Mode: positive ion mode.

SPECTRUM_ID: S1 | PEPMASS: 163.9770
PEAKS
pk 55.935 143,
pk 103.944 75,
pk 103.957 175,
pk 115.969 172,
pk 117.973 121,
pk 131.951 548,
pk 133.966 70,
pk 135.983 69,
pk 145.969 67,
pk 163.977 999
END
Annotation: Likely inorganic or metal-containing ion. (p = 0.80). Retention time: 20.3 min.

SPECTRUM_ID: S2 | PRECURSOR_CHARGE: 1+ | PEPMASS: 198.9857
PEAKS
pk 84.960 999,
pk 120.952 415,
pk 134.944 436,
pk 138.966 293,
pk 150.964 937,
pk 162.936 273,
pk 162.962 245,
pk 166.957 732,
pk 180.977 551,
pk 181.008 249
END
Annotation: Likely inorganic or metal-containing ion. (p = 0.80). Retention time: 20.3 min.

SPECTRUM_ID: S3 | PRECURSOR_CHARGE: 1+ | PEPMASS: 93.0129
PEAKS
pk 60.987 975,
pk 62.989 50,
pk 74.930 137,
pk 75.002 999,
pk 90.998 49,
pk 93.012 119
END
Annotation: Likely formula CH4N2OS ([M+H]+, ion CH5N2OS+). (p = 0.84). Retention time: 20.3 min.
Structure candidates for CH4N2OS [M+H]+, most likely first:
- hydroxythiourea, NC(=S)NO: 0.11
- diazenyl-methyl-oxidosulfanium, C[S+]([O-])N=N: 0.07
- hydroxy (1E)-N-aminomethanimidothioate, NN=CSO: 0.04
- hydroxy carbamimidothioate, N=C(N)SO: 0.03
- methoxysulfanyldiazene, COSN=N: 0.03
- not listed: 0.72

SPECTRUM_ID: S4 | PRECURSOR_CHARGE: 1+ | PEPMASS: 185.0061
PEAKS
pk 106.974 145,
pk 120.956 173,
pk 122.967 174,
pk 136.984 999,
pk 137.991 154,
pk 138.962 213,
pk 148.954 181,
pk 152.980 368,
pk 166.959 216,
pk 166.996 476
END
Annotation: Likely inorganic or metal-containing ion. (p = 0.80). Retention time: 20.4 min.

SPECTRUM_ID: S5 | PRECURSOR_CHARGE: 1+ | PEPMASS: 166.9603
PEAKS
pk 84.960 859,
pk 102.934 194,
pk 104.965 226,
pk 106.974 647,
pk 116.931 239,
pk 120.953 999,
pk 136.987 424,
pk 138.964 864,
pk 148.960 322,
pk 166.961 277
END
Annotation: Likely inorganic or metal-containing ion. (p = 0.80). Retention time: 20.4 min.

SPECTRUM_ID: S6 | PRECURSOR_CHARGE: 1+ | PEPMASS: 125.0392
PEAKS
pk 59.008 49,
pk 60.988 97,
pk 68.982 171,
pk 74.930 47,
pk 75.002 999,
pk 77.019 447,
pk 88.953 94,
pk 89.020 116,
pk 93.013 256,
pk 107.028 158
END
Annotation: Probably not a sample metabolite as such: aluminium adduct ion, AlC2H10O4+. (p = 0.68). Retention time: 20.4 min.

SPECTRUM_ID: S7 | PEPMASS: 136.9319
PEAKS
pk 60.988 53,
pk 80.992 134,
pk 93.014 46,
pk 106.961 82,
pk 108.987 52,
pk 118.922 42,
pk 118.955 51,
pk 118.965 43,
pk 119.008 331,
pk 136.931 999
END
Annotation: Likely inorganic or metal-containing ion. This scan alone may not settle the call. (p = 0.78). Retention time: 20.4 min.

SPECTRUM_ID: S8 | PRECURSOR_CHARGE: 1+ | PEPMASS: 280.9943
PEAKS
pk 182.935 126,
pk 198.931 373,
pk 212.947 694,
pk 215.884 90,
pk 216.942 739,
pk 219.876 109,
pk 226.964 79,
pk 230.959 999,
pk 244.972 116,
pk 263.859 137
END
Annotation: Likely inorganic or metal-containing ion. (p = 0.80). Retention time: 20.4 min.

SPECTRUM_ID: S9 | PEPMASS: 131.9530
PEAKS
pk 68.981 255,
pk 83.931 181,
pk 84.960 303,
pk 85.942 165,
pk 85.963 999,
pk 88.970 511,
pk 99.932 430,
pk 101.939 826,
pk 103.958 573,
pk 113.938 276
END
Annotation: Likely inorganic or metal-containing ion. (p = 0.80). Retention time: 20.5 min.

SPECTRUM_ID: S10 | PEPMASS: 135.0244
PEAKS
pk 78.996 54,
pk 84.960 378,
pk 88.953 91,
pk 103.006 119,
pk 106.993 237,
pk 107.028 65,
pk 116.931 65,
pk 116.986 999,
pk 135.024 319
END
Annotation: Likely inorganic or metal-containing ion. (p = 0.80). Retention time: 20.5 min.

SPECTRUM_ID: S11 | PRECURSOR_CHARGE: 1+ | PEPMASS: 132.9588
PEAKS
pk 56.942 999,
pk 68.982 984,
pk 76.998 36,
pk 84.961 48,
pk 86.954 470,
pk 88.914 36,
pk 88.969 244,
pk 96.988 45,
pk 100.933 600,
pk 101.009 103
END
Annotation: Likely inorganic or metal-containing ion. (p = 0.80). Retention time: 20.5 min.

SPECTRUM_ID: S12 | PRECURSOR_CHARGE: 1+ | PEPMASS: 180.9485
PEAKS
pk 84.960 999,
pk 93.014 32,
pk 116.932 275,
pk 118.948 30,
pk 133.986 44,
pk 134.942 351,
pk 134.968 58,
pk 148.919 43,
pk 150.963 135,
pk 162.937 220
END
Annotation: Likely inorganic or metal-containing ion. (p = 0.80). Retention time: 20.5 min.

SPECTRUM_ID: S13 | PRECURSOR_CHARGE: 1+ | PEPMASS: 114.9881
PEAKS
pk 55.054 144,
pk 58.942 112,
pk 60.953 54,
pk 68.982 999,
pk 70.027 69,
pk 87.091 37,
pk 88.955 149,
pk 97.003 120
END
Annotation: Likely inorganic or metal-containing ion. This scan alone may not settle the call. (p = 0.70). Retention time: 20.6 min.

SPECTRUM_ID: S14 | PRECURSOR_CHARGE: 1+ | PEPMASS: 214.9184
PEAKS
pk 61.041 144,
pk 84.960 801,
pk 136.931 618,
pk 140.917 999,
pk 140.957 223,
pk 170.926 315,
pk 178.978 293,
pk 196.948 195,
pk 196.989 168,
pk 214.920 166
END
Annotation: Likely inorganic or metal-containing ion. (p = 0.80). Retention time: 20.6 min.

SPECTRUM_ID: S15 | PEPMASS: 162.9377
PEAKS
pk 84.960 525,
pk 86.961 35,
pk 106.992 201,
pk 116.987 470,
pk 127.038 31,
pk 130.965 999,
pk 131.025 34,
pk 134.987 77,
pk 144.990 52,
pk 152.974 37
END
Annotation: Likely inorganic or metal-containing ion. (p = 0.80). Retention time: 20.6 min.

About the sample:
Species: Mus musculus
Instrument: 6545 Q-TOF LC/MS
Study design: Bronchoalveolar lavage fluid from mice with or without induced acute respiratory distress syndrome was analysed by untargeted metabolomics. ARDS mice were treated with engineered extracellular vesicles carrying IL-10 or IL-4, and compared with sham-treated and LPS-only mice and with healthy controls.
Latitude and longitude as deposited: 40.00 N, 83.02 W
Extract: chloroform-methanol-water (1:3:1)
Treatment: LPS, no vesicle treatment
Health: ARDS (acute respiratory distress syndrome)
Material: bronchoalveolar lavage fluid
Dataset: Untargeted metabolomics of mice BALF (treatment of ARDS with EVs)
Keywords: BALF, Mouse, ARDS, Lung inflammation, Extracellular vesicles
